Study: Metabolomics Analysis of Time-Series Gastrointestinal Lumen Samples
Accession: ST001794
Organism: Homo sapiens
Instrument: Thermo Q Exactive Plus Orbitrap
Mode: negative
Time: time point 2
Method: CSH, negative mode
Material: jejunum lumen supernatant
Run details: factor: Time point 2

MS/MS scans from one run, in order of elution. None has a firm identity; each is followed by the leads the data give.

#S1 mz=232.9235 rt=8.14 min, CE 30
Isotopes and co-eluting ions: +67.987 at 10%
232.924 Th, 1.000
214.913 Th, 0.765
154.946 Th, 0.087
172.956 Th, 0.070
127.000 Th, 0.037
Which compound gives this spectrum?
Likely inorganic or metal-containing ion. Estimated probability 0.80.

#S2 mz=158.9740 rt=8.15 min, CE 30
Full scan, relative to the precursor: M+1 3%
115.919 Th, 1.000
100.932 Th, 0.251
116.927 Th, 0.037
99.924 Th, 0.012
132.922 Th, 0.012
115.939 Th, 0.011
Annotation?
Likely inorganic or metal-containing ion. Estimated probability 0.80.

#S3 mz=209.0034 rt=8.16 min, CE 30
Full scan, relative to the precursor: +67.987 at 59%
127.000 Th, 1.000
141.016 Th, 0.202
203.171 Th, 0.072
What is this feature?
Likely salt cluster ion: C5H7O6Na2-. Estimated probability 0.96.

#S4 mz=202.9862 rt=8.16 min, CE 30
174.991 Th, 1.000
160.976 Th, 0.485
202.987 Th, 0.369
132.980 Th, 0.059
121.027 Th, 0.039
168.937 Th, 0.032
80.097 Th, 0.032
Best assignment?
Formula candidates: C6H4ClN2O4-, score 0.13. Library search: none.

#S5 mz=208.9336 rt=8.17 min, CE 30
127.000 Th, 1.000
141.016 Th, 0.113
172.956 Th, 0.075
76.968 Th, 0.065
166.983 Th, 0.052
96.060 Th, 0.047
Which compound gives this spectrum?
Likely magnesium adduct ion: MgC3H2O7Cl-. Estimated probability 0.50. The spectrum may be mixed.

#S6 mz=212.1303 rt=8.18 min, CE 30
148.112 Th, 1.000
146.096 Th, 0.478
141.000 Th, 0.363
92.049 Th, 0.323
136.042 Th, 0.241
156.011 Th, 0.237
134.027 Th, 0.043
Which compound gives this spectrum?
Neutral losses: CH2O2 + H2O to 148.112. Formula: undetermined. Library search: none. The spectrum may be mixed.

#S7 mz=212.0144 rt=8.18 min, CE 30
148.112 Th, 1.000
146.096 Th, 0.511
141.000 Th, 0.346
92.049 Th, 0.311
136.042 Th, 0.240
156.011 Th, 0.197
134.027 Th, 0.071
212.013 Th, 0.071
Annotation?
Formula: undetermined. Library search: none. The spectrum may be mixed.

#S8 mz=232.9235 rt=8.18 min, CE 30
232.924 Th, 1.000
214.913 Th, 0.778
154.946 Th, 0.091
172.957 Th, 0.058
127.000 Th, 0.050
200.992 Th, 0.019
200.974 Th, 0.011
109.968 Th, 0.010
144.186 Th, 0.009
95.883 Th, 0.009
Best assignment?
Likely inorganic or metal-containing ion. Estimated probability 0.80.

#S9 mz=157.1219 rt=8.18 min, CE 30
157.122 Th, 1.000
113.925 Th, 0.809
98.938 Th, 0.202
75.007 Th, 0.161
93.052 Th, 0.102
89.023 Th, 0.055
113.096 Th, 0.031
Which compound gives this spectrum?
Formula: undetermined. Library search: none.

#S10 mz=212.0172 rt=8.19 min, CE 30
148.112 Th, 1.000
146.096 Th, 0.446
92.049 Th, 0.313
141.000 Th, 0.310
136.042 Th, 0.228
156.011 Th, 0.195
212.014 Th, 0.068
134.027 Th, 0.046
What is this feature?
Formula: undetermined. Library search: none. The spectrum may be mixed.

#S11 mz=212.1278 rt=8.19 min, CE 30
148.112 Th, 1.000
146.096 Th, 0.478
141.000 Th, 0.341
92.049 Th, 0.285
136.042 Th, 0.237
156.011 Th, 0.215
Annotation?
Formula: undetermined. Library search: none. The spectrum may be mixed.

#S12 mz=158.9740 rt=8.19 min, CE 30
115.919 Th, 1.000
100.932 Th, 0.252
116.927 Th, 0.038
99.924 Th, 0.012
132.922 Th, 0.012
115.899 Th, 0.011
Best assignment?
Likely inorganic or metal-containing ion. Estimated probability 0.80.

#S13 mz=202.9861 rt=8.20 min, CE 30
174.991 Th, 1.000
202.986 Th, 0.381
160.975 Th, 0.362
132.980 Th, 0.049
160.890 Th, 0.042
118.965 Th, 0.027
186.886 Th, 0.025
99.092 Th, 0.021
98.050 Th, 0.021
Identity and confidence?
Formula candidates: C6H4ClN2O4-, score 0.13. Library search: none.

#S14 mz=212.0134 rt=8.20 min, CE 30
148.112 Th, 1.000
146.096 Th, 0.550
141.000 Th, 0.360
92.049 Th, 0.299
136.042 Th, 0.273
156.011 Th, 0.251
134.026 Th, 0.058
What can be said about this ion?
Formula: undetermined. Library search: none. The spectrum may be mixed.

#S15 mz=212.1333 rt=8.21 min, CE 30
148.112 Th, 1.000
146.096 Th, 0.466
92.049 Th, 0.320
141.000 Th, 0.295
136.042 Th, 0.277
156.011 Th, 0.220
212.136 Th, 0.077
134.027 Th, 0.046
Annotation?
Formula: undetermined. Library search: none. The spectrum may be mixed.
